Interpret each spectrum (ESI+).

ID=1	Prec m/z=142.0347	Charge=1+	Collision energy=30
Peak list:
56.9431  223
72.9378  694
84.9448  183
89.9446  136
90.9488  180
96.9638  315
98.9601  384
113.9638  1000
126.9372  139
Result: Reads as inorganic or metal-containing ion. Confidence 0.80. RT 1.0 min.

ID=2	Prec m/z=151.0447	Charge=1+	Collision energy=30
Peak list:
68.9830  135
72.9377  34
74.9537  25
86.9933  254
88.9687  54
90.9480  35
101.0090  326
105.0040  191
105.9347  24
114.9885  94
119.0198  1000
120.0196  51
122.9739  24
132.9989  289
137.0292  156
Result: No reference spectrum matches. No confident formula. Losses from the precursor: CH4O to 119.0198, C2H6O to 105.0040. RT 1.0 min.

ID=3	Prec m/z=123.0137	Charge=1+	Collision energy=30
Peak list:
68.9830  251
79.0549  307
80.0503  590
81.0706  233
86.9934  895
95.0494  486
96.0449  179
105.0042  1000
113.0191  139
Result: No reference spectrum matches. No confident formula. Losses from the precursor: H2O to 105.0042, 2 H2O to 86.9934, 3 H2O to 68.9830. RT 1.0 min.

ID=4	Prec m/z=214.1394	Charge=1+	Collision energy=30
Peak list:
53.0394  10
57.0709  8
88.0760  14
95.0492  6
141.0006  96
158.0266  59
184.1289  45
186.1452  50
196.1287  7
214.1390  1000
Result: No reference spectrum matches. No confident formula. Losses from the precursor: CO to 186.1452, CH2O to 184.1289. RT 1.0 min.

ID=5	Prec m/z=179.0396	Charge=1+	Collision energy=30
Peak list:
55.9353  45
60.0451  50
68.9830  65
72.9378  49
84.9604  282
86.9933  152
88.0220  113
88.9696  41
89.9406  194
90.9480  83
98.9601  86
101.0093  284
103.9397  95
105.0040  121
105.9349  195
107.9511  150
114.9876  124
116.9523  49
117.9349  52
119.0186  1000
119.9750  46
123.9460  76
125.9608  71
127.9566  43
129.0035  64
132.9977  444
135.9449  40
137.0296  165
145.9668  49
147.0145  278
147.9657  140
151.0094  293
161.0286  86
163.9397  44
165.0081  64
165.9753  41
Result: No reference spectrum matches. No confident formula. Losses from the precursor: C2H4 to 151.0094, CH4O to 147.0145, C2H6O to 132.9977, C2H4O2 to 119.0186. RT 1.0 min.

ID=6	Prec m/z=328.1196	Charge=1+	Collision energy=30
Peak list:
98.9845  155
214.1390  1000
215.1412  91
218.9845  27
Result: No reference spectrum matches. Candidate ion formulas, none certain: C15H22NO5S+ (score 0.10, explains 42%). RT 1.0 min.

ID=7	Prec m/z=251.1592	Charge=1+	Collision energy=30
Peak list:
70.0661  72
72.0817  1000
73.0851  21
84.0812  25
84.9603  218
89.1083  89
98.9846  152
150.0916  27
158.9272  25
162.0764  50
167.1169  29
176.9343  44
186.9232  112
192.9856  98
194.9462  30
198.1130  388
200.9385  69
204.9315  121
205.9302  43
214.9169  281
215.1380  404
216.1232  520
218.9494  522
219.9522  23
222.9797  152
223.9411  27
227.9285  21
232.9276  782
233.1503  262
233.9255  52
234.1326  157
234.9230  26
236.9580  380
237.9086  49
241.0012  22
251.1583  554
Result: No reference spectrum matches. No confident formula. Losses from the precursor: H2O to 233.1503, H2O + NH3 to 216.1232. By mass alone: 162.0764 C6H12NO4+. RT 1.0 min.

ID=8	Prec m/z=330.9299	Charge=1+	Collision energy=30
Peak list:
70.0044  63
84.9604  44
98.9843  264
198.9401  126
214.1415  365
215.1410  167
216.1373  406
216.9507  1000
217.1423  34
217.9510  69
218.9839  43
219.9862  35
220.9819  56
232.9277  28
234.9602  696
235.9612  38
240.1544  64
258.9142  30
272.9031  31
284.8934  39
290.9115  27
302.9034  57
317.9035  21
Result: Reads as inorganic or metal-containing ion. Confidence 0.80. RT 1.0 min.

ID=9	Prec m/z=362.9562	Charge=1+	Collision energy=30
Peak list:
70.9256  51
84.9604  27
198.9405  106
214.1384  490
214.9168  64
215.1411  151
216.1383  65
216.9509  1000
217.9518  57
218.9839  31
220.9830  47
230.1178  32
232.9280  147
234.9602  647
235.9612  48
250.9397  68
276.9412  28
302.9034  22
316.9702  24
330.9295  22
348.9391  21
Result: Reads as inorganic or metal-containing ion. Confidence 0.80. RT 1.0 min.

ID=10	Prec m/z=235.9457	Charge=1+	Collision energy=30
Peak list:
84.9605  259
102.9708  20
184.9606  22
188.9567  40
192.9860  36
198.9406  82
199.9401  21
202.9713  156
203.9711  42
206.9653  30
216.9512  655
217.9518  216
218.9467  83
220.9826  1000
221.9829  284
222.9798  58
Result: Reads as inorganic or metal-containing ion. Confidence 0.80. RT 1.0 min.

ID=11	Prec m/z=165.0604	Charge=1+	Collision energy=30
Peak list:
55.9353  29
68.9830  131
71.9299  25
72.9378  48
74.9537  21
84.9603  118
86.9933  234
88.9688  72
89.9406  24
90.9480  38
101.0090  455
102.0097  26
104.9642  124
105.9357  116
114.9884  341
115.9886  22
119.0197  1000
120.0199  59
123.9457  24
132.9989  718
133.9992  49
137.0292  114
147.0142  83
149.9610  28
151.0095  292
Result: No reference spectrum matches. No confident formula. Losses from the precursor: C2H4 to 137.0292, C2H6O to 119.0197. RT 1.0 min.

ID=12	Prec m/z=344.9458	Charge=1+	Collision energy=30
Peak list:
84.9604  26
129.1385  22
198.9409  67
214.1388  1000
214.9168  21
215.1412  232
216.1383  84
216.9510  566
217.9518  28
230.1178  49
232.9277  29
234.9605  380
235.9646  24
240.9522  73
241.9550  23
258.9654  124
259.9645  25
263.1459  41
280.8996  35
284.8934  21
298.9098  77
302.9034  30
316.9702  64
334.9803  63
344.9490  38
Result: Reads as inorganic or metal-containing ion. Confidence 0.80. RT 1.0 min.

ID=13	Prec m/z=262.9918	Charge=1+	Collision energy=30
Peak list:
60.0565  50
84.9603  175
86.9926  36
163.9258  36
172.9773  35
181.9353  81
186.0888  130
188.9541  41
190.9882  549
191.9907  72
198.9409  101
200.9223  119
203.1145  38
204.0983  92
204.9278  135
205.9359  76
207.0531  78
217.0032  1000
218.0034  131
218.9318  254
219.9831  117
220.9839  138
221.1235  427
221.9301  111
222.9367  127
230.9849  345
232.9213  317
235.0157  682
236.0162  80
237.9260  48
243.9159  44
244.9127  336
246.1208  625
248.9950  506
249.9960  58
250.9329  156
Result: Reads as inorganic or metal-containing ion. This scan alone may not settle the call. Confidence 0.78. RT 1.0 min.

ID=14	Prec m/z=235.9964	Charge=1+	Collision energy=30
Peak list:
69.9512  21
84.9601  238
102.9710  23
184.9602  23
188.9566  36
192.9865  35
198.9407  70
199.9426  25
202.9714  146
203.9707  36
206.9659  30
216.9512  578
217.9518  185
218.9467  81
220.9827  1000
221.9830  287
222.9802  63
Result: Reads as inorganic or metal-containing ion. Confidence 0.80. RT 1.0 min.

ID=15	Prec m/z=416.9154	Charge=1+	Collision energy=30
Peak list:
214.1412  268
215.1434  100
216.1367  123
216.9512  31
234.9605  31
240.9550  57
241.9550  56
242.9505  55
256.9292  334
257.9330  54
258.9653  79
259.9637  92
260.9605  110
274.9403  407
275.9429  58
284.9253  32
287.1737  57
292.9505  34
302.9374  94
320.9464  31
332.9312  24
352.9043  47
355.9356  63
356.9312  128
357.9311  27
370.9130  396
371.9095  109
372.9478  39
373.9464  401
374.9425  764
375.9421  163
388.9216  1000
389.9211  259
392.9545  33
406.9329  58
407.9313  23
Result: Reads as inorganic or metal-containing ion. Confidence 0.80. RT 1.0 min.

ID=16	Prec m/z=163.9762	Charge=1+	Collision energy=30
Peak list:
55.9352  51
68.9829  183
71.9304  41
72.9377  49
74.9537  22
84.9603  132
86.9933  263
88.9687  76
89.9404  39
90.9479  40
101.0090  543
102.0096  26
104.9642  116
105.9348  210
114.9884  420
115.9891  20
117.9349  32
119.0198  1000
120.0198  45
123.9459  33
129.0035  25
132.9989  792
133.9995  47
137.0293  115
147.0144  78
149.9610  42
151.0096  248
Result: Reads as inorganic or metal-containing ion. This scan alone may not settle the call. Confidence 0.78. RT 1.0 min.

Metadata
Source: Homo sapiens
Instrument: Agilent 6545 QTOF
Strain: MDA-MB-231
Extract: 80% methanol
Material: breast cancer cells
Genotype: control (empty vector)
Run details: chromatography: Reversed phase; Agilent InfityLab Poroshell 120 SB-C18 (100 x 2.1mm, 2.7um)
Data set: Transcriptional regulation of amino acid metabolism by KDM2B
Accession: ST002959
